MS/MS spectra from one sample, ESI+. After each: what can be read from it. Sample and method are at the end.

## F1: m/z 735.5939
# Very strong (over 70%)
359.2953 [C24H39O2+]
# Strong (30 to 70%)
360.2982
# Medium (10 to 30%)
135.1163 [C10H15+], 149.1327 [C11H17+], 177.1646 [C13H21+], 195.1377 [C12H19O2+], 245.2221, 249.1861 [C16H25O2+], 323.2727 [C24H35+], 341.2865 [C24H37O+]
-> Tentatively CC(CCC(=O)OC1CCC2(C)C(CCC3C2CCC2(C)C(C(C)CCC(=O)O)CCC32)C1)C1CCC2C3CCC4CC(O)CCC4(C)C3CCC12C or a related isomer (C48H78O5, [M+H]+). RT 10.0 min.
Ranked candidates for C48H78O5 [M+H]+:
CC(CCC(=O)OC1CCC2(C)C(CCC3C2CCC2(C)C(C(C)CCC(=O)O)CCC32)C1)C1CCC2C3CCC4CC(O)CCC4(C)C3CCC12C, p=0.25
CC(CCC(=O)OC(=O)CCC(C)C1CCC2C3CCC4CC(O)CCC4(C)C3CCC12C)C1CCC2C3CCC4CC(O)CCC4(C)C3CCC12C, p=0.04
none of these, p=0.71

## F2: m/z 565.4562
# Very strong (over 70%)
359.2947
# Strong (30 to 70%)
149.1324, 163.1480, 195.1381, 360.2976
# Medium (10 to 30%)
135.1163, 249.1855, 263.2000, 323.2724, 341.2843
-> Fragments with one fitting formula: 163.1480 C12H19+, 149.1324 C11H17+. RT 10.0 min.

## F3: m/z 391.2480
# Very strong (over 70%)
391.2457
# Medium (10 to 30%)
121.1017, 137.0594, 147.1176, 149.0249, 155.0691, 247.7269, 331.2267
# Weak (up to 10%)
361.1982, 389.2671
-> Best ion formula, uncertain: C23H35O5+. RT 10.1 min.

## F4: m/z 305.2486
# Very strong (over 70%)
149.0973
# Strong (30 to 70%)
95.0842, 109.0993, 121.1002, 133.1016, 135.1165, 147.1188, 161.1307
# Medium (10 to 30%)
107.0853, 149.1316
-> Composition C20H33O2+; not identified further. RT 10.1 min.

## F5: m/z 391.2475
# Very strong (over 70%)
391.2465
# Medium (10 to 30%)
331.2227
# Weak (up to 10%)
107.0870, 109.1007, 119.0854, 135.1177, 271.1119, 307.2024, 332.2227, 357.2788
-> Best ion formula, uncertain: C21H36NaO5+. A better scan would help confirm this. RT 10.2 min.

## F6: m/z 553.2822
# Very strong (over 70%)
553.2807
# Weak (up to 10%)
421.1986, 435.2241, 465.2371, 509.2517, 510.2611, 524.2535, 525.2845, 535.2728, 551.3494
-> Precursor loses H2O to 535.2728, CO to 525.2845. RT 10.2 min.

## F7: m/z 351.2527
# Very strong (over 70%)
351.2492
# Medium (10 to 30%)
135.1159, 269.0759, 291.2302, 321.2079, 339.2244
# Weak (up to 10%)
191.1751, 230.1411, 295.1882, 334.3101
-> Best ion formula, uncertain: C19H36NaO4+. This ion alone may not settle the call. RT 10.3 min.

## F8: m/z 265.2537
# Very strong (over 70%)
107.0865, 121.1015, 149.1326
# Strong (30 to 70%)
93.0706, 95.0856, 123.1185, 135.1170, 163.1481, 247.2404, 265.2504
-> Candidate ion formulas, none certain: C18H33O+ (80% of fragment height). Assuming C18H33O+: peaks explained: 247.2404 C18H31+, 163.1481 C12H19+, 149.1326 C11H17+, 135.1170 C10H15+, 121.1015 C9H13+, 107.0865 C8H11+, 95.0856 C7H11+, 93.0706 C7H9+. RT 10.3 min.

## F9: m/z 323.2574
# Very strong (over 70%)
135.1171 [C10H15+ loss of C8H21NaO3], 149.1315 [C11H17+ loss of C7H19NaO3], 247.2428 [C18H31+ loss of H5NaO3]
# Strong (30 to 70%)
107.0869, 109.1009 [C8H13+], 121.1012 [C9H13+], 139.1108 [C9H15O+ loss of C9H21NaO2], 163.1487 [C12H19+ loss of C6H17NaO3], 165.1658, 181.1555 [C10H22NaO+ loss of C8H14O2]
-> Best ion formula, uncertain: C18H36NaO3+. RT 10.3 min.
Ranked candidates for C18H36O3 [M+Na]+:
18-hydroxyoctadecanoic acid, O=C(O)CCCCCCCCCCCCCCCCCO, p=0.24
10(S)-Hydroxyoctadecanoic acid, CCCCCCCCC(O)CCCCCCCCC(=O)O, p=0.11
9-hydroxy-octadecanoate, CCCCCCCCCC(O)CCCCCCCC(=O)O, p=0.04
11-Hydroxystearic acid, CCCCCCCC(O)CCCCCCCCCC(=O)O, p=0.04
none of these, p=0.57

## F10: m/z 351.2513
# Very strong (over 70%)
179.1419
# Strong (30 to 70%)
123.0796 [C8H11O+], 293.2125, 349.2726, 351.2489 [C19H36NaO4+ (precursor)]
# Medium (10 to 30%)
121.0998, 135.1146, 137.0949 [C7H14NaO+], 149.0978, 175.1425
-> Best ion formula, uncertain: C19H36NaO4+. This ion alone may not settle the call. RT 10.5 min.

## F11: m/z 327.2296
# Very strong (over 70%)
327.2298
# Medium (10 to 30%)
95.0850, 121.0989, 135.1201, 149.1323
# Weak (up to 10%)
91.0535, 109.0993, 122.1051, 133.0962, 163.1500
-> Composition C20H32NaO2+; not identified further. This ion alone may not settle the call. RT 10.5 min.

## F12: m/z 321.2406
# Very strong (over 70%)
113.0600 [C6H9O2+]
# Strong (30 to 70%)
95.0497 [C6H7O+]
# Medium (10 to 30%)
105.0694 [C8H9+], 107.0858 [C8H11+], 109.1010 [C8H13+], 114.0616, 133.1029, 135.1179 [C10H15+ loss of C10H18O3], 139.0748 [C8H11O2+ loss of C12H22O], 161.1334 [C12H17+ loss of C8H16O3]
-> Best ion formula, uncertain: C20H33O3+. RT 10.5 min.

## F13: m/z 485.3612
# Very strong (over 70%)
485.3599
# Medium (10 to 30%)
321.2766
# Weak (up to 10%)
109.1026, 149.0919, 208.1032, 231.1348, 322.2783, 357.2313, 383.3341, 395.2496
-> Fragments with one fitting formula: 149.0919 C5H13N2O3+. RT 10.6 min.

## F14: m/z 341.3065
# Very strong (over 70%)
121.1015 [C9H13+]
# Strong (30 to 70%)
91.0546 [C7H7+], 95.0854 [C7H11+], 105.0710 [C8H9+], 109.1016 [C8H13+], 133.1006 [C10H13+], 135.1181 [C10H15+], 147.1187, 163.1469, 339.2283
-> Best ion formula, uncertain: C21H41O3+. RT 10.6 min.

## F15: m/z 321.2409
# Very strong (over 70%)
113.0597 [C6H9O2+]
# Strong (30 to 70%)
95.0495 [C6H7O+], 105.0691 [C8H9+], 149.1315 [C11H17+ loss of C9H16O3], 163.1481 [C12H19+ loss of C8H14O3], 215.1780 [C16H23+ loss of C4H10O3], 287.2415, 321.2409 [C20H33O3+ (precursor)]
# Medium (10 to 30%)
131.0858 [C10H11+ loss of C10H22O3], 201.1632 [C15H21+ loss of C5H12O3]
-> Best ion formula, uncertain: C20H33O3+. A better scan would help confirm this. RT 10.6 min.

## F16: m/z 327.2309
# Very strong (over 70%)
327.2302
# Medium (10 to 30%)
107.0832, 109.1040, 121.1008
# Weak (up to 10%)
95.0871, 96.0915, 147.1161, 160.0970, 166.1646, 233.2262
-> Best ion formula, uncertain: C20H32NaO2+. RT 10.6 min.

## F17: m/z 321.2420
# Very strong (over 70%)
321.2393 [C18H34NaO3+ (precursor)]
# Strong (30 to 70%)
113.0600 [C6H9O2+]
# Medium (10 to 30%)
95.0496 [C6H7O+], 105.0683, 107.0859 [C8H11+], 121.1017 [C9H13+], 135.1181 [C10H15+ loss of C8H19NaO3], 157.1020, 159.1153, 269.2284
-> [M+Na]+ of C18H34O3; best candidate, uncertain: 10-Oxooctadecanoic acid, CCCCCCCCC(=O)CCCCCCCCC(=O)O. This ion alone may not settle the call. RT 10.6 min.

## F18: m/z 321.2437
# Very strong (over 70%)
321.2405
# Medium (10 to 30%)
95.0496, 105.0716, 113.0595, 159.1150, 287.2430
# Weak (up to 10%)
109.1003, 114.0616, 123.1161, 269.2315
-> Composition C20H33O3+; not identified further. RT 10.7 min.

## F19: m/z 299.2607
# Very strong (over 70%)
141.1270 [C9H17O+ loss of C9H18O2]
# Strong (30 to 70%)
95.0864 [C7H11+], 107.0857 [C8H11+ loss of C10H24O3], 109.1015 [C8H13+ loss of C10H22O3], 123.1175 [C9H15+ loss of C9H20O3], 133.1014 [C10H13+ loss of C8H22O3], 147.1167 [C11H15+ loss of C7H20O3]
# Medium (10 to 30%)
105.0706 [C8H9+ loss of C10H26O3], 169.1581 [C11H21O+ loss of C7H14O2], 245.2271 [C18H29+ loss of 3 H2O]
-> [M+H]+ of C18H34O3; best candidate, uncertain: 10-Oxooctadecanoic acid, CCCCCCCCC(=O)CCCCCCCCC(=O)O. RT 10.7 min.
Ranked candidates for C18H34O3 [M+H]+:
10-Oxooctadecanoic acid, CCCCCCCCC(=O)CCCCCCCCC(=O)O, p=0.63
FA 18:1+1O, CCCCCCCCC1OC1CCCCCCCC(=O)O, p=0.04
none of these, p=0.33

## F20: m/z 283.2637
# Very strong (over 70%)
107.0855 [C8H11+ loss of C10H24O2], 121.1013 [C9H13+ loss of C9H22O2], 135.1164 [C10H15+ loss of C8H20O2], 149.1323 [C11H17+ loss of C7H18O2]
# Strong (30 to 70%)
93.0705 [C7H9+ loss of C11H26O2], 95.0861 [C7H11+ loss of C11H24O2], 111.0798 [C7H11O+ loss of C11H24O], 123.1161 [C9H15+ loss of C9H20O2], 163.1496, 177.1643
-> Ion C18H35O2+, likely [M+H]+ of C18H34O2; structure open. RT 10.7 min.

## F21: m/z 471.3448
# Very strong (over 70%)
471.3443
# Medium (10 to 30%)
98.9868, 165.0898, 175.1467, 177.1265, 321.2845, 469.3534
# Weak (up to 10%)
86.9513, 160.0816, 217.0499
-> Best ion formula, uncertain: C30H47O4+. A better scan would help confirm this. RT 10.9 min.

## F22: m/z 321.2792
# Very strong (over 70%)
95.0867 [C7H11+], 105.0688 [C8H9+], 107.0864 [C8H11+], 321.2808 [C21H37O2+ (precursor)]
# Strong (30 to 70%)
93.0709 [C7H9+], 119.0846 [C9H11+], 131.0882, 133.1023 [C10H13+ loss of C11H24O2], 135.1170 [C10H15+ loss of C11H22O2], 145.1003 [C11H13+ loss of C10H24O2]
-> Ion C21H37O2+, likely [M+H]+ of C21H36O2; structure open. RT 11.2 min.
Ranked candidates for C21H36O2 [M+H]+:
pregnanediol, CC(O)C1CCC2C3CCC4CC(O)CCC4(C)C3CCC12C, p=0.20
bolasterone m, CC1CC2CC(O)CCC2(C)C2CCC3(C)C(CCC3(C)O)C12, p=0.06
CC12CCCC(CO)C1CCC1C2CCC2(C)C1CCC2(C)O, p=0.04
none of these, p=0.70

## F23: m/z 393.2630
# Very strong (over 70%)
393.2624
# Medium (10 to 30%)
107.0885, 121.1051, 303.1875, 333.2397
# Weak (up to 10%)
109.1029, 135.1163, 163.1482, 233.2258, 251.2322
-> Precursor loses C2H4O2 to 333.2397. Fragments with one fitting formula: 163.1482 C12H19+. RT 11.3 min.

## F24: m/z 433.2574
# Very strong (over 70%)
433.2580 [C23H38NaO6+ (precursor)]
# Strong (30 to 70%)
373.2367
# Medium (10 to 30%)
151.0762 [C9H11O2+], 374.2378
# Weak (up to 10%)
93.0701 [C7H9+], 107.0878, 135.1173 [C10H15+], 149.1307, 291.2390, 375.2377
-> Best ion formula, uncertain: C23H38NaO6+. RT 11.3 min.

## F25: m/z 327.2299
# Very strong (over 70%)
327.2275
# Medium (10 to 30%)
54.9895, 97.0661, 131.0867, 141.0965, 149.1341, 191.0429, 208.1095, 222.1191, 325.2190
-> Best ion formula, uncertain: C20H32NaO2+. A better scan would help confirm this. Much of the strong signal is not assigned to this ion. RT 11.5 min.

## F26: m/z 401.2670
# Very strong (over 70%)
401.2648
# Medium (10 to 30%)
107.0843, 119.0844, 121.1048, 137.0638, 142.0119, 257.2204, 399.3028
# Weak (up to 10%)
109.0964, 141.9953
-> Best ion formula, uncertain: C23H38NaO4+. A better scan would help confirm this. RT 11.5 min.

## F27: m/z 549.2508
# Very strong (over 70%)
549.2511 [C33H33N4O4+ (precursor)]
# Strong (30 to 70%)
521.2565 [C32H33N4O3+ loss of CO]
# Medium (10 to 30%)
421.2319, 493.2596 [C31H33N4O2+ loss of C2O2], 522.2584
# Weak (up to 10%)
433.2019 [C28H25N4O+ loss of C5H8O3], 449.2213, 461.1970 [C29H25N4O2+ loss of C4H8O2], 476.2153, 494.2531
-> Best ion formula, uncertain: C33H33N4O4+. RT 11.5 min.

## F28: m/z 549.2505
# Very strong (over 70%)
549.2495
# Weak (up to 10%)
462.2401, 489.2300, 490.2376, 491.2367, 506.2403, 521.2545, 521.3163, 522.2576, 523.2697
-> Precursor loses CO to 521.2545, C2H4O2 to 489.2300. RT 11.7 min.

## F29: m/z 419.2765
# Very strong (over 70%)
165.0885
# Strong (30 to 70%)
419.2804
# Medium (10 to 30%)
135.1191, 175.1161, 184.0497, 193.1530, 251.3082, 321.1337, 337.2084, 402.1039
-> No annotation. RT 11.9 min.

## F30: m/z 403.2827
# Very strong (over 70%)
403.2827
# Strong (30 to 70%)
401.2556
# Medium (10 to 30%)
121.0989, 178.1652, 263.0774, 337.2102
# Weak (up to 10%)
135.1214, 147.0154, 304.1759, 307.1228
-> Best ion formula, uncertain: C25H39O4+. A better scan would help confirm this. RT 11.9 min.

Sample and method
Source: Homo sapiens
Mass spectrometer: maXis
Study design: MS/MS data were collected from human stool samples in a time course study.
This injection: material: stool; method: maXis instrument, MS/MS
Study: Human Stool Study from Human Stool
